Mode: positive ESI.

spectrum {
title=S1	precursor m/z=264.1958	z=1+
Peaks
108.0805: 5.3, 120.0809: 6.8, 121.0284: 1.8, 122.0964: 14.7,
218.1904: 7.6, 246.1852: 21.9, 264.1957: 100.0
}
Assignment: Tentatively 2-(heptylamino)-3-phenylpropanoic acid, CCCCCCCNC(Cc1ccccc1)C(=O)O or a related isomer (C16H25NO2, [M+H]+). Confidence 0.51. Elutes at 3.9 min.
Peaks: 264.1957 C16H26NO2+ (precursor) | 246.1852 C16H24NO+ loss of H2O | 218.1904 C15H24N+ loss of CH2O2 | 122.0964 C8H12N+ | 121.0284 C7H5O2+ | 120.0809 C8H10N+ | 108.0805 C7H10N+
Ranked candidates for C16H25NO2 [M+H]+: 2-(heptylamino)-3-phenylpropanoic acid, CCCCCCCNC(Cc1ccccc1)C(=O)O 23% | CCCCCC(C)NC(Cc1ccccc1)C(=O)O 5% | not listed 72%

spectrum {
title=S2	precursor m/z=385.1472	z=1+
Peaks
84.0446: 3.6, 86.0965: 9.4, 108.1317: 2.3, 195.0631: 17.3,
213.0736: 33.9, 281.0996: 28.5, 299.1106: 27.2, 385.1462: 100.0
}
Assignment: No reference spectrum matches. No confident formula. Fragments with one fitting formula: 86.0965 C5H12N+, 84.0446 C4H6NO+. Elutes at 3.8 min.

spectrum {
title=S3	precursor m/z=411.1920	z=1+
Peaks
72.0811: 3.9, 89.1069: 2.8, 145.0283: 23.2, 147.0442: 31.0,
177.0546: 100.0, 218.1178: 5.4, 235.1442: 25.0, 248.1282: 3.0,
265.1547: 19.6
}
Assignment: [M+H]+ of C23H26N2O5, probably COc1cc(C=CC(=O)NCCCCNC(=O)C=Cc2ccc(O)cc2)ccc1O. Likely class: Cinnamic acids and derivatives. Confidence 0.73. Elutes at 3.8 min.
Peaks: 265.1547 C14H21N2O3+ | 235.1442 C13H19N2O2+ (*NCCCCNC(=O)C=Cc1ccc(O)cc1) | 218.1178 C13H16NO2+ (*CCCCNC(=O)C=Cc1ccc(O)cc1) | 177.0546 C10H9O3+ feruloyl acylium | 147.0442 C9H7O2+ coumaroyl acylium | 145.0283 C9H5O2+
Ranked candidates for C23H26N2O5 [M+H]+: COc1cc(C=CC(=O)NCCCCNC(=O)C=Cc2ccc(O)cc2)ccc1O 73% | Coumaroyl feruloylputrescine, COc1cc(C=CC(=O)N(CCCCN)C(=O)C=Cc2ccc(O)cc2)ccc1O 4% | not listed 23%

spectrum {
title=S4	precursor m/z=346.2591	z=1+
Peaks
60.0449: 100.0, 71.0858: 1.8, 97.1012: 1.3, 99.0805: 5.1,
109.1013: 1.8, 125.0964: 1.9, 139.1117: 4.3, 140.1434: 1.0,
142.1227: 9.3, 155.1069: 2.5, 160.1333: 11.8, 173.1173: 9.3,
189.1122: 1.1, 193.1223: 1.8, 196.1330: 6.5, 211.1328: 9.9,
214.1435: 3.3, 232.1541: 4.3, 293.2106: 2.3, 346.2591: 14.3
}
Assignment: C18H36NO5+; most likely C18H35NO5 as [M+H]+. No structure assigned. This scan alone may not settle the call. Confidence 0.79. Elutes at 3.8 min.
Peaks: 346.2591 C18H36NO5+ (precursor) | 232.1541 C11H22NO4+ | 173.1173 C9H17O3+ | 160.1333 C8H18NO2+ | 142.1227 C8H16NO+ | 139.1117 C9H15O+ | 99.0805 C6H11O+ | 60.0449 C2H6NO+
Ranked candidates for C18H35NO5 [M+H]+: Broussonetine D, O=C(CCCCO)CCCCCCCCC1NC(CO)C(O)C1O 6% | Broussonetine C, O=C(CCCO)CCCCCCCCCC1NC(CO)C(O)C1O 5% | not listed 89%

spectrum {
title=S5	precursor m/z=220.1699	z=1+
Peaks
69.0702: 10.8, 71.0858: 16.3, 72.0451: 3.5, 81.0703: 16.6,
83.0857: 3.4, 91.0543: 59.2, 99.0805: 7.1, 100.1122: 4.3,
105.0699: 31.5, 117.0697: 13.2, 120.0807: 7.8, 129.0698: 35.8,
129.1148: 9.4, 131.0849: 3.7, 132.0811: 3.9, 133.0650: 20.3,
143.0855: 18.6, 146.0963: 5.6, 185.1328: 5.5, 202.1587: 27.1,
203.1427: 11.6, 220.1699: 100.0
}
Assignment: [M+H]+ of C14H21NO; best candidate, uncertain: 2-amino-6-methyl-1-phenylheptan-3-one, CC(C)CCC(=O)C(N)Cc1ccccc1. Likely class: Benzene and substituted derivatives. Confidence 0.57. Elutes at 3.8 min.
Peaks: 220.1699 C14H22NO+ (precursor) | 203.1427 C14H19O+ loss of NH3 | 202.1587 C14H20N+ loss of H2O | 185.1328 C14H17+ loss of H2O + NH3 | 146.0963 C10H12N+ loss of C4H10O | 143.0855 C11H11+ loss of C3H11NO | 133.0650 C9H9O+ loss of C5H13N | 132.0811 C9H10N+ loss of C5H12O | 131.0849 C10H11+ loss of C4H11NO | 120.0807 C8H10N+ | 117.0697 C9H9+ | 105.0699 C8H9+ | 100.1122 C6H14N+ | 99.0805 C6H11O+ | 91.0543 C7H7+ | 83.0857 C6H11+ | 81.0703 C6H9+ | 72.0451 C3H6NO+ | 71.0858 C5H11+ | 69.0702 C5H9+
Ranked candidates for C14H21NO [M+H]+: 2-amino-6-methyl-1-phenylheptan-3-one, CC(C)CCC(=O)C(N)Cc1ccccc1 57% | 2-amino-1-phenyloctan-3-one, CCCCCC(=O)C(N)Cc1ccccc1 3% | not listed 40%

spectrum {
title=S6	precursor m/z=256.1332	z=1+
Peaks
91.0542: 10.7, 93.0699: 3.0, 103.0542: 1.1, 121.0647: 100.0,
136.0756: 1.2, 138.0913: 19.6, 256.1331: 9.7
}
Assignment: [M+H]+ of C16H17NO2; best candidate, uncertain: N-[2-(4-hydroxyphenyl)ethyl]-2-phenylacetamide, O=C(Cc1ccccc1)NCCc1ccc(O)cc1. Confidence 0.68. Elutes at 3.8 min.
Peaks: 256.1331 C16H18NO2+ (precursor) | 138.0913 C8H12NO+ | 121.0647 C8H9O+ | 91.0542 C7H7+
Ranked candidates for C16H17NO2 [M+H]+: N-[2-(4-hydroxyphenyl)ethyl]-2-phenylacetamide, O=C(Cc1ccccc1)NCCc1ccc(O)cc1 68% | not listed 32%

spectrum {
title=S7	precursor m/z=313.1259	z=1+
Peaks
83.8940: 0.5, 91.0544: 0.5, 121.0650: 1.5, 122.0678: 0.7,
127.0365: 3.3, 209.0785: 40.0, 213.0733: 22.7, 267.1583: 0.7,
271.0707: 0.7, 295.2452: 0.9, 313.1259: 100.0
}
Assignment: [M+Na]+ of C13H22O7; best candidate, uncertain: COC(=O)CC(C)OC(=O)CC(C)OC(=O)CC(C)O. Confidence 0.61. Elutes at 3.7 min.
Peaks: 313.1259 C13H22NaO7+ (precursor) | 213.0733 C8H14NaO5+ | 209.0785 C9H14NaO4+ | 127.0365 C4H8NaO3+
Ranked candidates for C13H22O7 [M+Na]+: COC(=O)CC(C)OC(=O)CC(C)OC(=O)CC(C)O 61% | not listed 39%

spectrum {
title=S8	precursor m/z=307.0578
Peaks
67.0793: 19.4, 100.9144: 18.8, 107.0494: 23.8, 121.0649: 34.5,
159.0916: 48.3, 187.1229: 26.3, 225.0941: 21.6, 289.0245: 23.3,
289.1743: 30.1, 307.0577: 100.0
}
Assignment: Tentative composition C16H12NaO5+. Another ion of the same compound would help confirm this. Elutes at 3.8 min.

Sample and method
Source given for the study: environmental samples
Instrument: Q Exactive
Preparation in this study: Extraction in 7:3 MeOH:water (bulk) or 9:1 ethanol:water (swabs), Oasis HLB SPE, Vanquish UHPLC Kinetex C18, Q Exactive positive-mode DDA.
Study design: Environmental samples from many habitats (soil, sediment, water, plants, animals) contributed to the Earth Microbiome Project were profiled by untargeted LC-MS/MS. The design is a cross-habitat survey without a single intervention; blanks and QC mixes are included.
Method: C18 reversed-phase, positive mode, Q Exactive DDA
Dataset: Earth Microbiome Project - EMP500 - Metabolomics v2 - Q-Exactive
